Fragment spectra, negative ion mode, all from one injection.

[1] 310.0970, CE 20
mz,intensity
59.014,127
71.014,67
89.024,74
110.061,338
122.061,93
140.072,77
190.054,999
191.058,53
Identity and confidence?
Candidate ion formulas, none certain: C11H20NO7S- (91% of fragment height). Low-mass fragments fit 140.072 C7H10NO2-, 122.061 C7H8NO-, 110.061 C6H8NO-, 89.024 C3H5O3-, 71.014 C3H3O2-, 59.014 C2H3O2-.

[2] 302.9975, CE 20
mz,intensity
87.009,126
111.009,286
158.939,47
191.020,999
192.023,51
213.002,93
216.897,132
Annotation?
Low-mass fragments fit 87.009 C3H3O3-.

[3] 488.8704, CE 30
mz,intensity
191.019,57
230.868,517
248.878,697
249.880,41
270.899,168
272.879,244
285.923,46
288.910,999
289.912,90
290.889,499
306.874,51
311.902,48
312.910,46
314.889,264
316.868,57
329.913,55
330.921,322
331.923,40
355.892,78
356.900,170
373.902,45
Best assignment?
Reads as inorganic or metal-containing ion.

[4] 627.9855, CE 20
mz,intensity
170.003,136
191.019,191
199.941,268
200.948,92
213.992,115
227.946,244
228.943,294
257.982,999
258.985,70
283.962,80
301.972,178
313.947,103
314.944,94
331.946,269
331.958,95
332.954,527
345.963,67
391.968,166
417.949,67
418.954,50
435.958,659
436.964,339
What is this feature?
Reads as inorganic or metal-containing ion.

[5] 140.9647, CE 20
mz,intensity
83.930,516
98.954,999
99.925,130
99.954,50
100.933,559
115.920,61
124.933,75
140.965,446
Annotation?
Reads as inorganic or metal-containing ion.

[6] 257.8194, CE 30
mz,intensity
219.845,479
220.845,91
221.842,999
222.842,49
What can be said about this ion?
Reads as inorganic or metal-containing ion.

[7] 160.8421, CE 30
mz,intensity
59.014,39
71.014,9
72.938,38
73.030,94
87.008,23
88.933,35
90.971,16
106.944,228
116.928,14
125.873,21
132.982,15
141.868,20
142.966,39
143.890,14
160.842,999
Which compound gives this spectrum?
No annotation.

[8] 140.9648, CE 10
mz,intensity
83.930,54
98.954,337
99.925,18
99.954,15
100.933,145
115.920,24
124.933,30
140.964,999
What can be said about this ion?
Reads as inorganic or metal-containing ion.

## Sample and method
Study organism: Homo sapiens
Title: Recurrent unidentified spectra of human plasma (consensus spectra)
